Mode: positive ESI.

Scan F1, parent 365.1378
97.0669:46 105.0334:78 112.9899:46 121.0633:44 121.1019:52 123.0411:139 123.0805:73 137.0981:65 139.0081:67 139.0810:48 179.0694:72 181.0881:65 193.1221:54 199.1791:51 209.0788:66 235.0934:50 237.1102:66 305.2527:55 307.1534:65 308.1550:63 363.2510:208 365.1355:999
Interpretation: Best ion formula, uncertain: C20H22NaO5+. This ion alone may not settle the call. It comes off at 7.2 min.

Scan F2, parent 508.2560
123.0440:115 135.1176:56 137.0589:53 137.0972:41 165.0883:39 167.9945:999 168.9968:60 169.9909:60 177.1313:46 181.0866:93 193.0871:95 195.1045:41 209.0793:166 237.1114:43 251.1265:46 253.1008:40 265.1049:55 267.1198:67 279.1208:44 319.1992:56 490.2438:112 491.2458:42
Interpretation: Best ion formula, uncertain: C27H42NO4S2+. (p = 0.52). It comes off at 8.1 min.
Annotated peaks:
135.1176 C10H15+
137.0972 C9H13O+
167.9945 C7H6NS2+
169.9909 C6H4NO3S+
177.1313 C9H21OS+
181.0866 C10H13O3+
193.0871 C11H13O3+
195.1045 C11H15O3+
267.1198 C21H15+
Chance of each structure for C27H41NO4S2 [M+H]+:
CCCCCCOC(=O)CC(C(=O)OCCCCCC)C(CCC)Sc1nc2ccccc2s1, p=10%
CCCCCCC(CCCCCC)(C(=O)O)C(C(=O)O)C(CCC)Sc1nc2ccccc2s1, p=3%
none of these, p=87%

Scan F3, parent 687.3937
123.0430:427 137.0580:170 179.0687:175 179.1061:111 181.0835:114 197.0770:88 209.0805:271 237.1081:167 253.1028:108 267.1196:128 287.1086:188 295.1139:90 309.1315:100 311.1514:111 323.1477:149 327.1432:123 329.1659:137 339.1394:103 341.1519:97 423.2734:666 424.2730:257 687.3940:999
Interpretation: Ion C33H60NaO13+, likely [M+Na]+ of C33H60O13; structure open. This scan alone may not settle the call. (p = 0.76). It comes off at 8.1 min.
Annotated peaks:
179.0687 C8H12NaO3+
179.1061 C9H16NaO2+
181.0835 C8H14NaO3+
253.1028 C20H13+
267.1196 C21H15+
287.1086 C20H15O2+
295.1139 C22H15O+
311.1514 C16H23O6+
327.1432 C14H24NaO7+
423.2734 C22H40NaO6+
687.3940 precursor

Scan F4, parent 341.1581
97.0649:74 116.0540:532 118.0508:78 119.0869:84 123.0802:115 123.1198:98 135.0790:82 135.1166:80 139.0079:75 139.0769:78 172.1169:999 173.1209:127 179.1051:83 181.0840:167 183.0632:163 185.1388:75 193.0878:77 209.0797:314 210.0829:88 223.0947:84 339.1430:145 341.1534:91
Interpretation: Best ion formula, uncertain: C15H26NaO7+. The call may need more than this one scan. Much of the strong signal is not assigned to this ion. It comes off at 8.2 min.

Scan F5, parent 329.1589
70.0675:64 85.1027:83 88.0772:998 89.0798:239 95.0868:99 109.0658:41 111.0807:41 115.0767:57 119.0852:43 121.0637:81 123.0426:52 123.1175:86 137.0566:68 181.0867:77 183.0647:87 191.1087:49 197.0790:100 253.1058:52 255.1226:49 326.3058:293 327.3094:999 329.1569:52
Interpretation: Fragments with one fitting formula: 123.1175 C9H15+, 95.0868 C7H11+, 88.0772 C4H10NO+, 85.1027 C6H13+. No confident formula. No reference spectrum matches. It comes off at 8.9 min.

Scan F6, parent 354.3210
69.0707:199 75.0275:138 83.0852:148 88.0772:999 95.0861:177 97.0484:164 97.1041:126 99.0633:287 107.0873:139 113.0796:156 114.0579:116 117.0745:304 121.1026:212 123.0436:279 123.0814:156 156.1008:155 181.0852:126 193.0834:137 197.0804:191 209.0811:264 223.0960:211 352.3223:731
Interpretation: Fragments with one fitting formula: 121.1026 C9H13+, 107.0873 C8H11+, 95.0861 C7H11+, 88.0772 C4H10NO+, 83.0852 C6H11+, 69.0707 C5H9+. No confident formula. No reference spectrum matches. It comes off at 9.0 min.

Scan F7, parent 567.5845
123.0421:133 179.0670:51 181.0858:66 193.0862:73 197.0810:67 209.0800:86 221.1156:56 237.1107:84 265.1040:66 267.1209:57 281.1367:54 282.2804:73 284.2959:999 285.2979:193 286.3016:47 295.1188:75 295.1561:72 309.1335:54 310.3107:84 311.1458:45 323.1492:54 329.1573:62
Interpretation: Possibly a dimer of the ion at 284.2959. Tentative formulas, best first: C36H75N2O2+ (33% of fragment height). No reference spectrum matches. It comes off at 9.1 min.

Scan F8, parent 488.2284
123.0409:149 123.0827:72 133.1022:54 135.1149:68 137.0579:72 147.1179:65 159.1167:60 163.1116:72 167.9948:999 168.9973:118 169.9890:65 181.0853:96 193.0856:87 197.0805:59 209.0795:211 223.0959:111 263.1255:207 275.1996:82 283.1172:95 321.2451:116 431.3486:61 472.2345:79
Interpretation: Fragments with one fitting formula: 147.1179 C11H15+, 133.1022 C10H13+. No confident formula. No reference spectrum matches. It comes off at 9.2 min.

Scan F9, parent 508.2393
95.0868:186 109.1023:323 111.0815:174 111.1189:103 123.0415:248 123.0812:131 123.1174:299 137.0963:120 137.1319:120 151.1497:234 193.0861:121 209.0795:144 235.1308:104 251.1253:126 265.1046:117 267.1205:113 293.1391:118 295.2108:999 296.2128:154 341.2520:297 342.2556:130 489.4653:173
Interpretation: Fragments with one fitting formula: 151.1497 C11H19+, 123.1174 C9H15+, 109.1023 C8H13+, 95.0868 C7H11+. No confident formula. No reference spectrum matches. It comes off at 10.4 min.

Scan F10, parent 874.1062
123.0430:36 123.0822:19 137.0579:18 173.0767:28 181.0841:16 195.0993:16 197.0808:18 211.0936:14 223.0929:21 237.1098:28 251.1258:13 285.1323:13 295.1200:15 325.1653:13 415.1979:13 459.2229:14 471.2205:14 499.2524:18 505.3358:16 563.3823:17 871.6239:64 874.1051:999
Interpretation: No confident formula. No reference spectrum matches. It comes off at 10.5 min.

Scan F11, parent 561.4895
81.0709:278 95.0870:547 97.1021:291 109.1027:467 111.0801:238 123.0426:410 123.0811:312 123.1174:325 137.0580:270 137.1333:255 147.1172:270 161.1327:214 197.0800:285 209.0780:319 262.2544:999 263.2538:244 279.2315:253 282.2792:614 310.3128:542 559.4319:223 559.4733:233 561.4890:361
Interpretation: Best ion formula, uncertain: C36H65O4+. It comes off at 10.5 min.

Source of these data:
Source given for the study: food metagenome
Acquired on: maXis
Study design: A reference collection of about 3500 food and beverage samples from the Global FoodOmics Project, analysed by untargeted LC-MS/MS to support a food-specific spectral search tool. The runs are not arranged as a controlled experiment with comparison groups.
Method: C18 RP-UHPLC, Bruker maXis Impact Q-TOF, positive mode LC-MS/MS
Extract: ethanol
Material: food and beverage
Study: Global Foodomics dataset 3500
Keywords: food
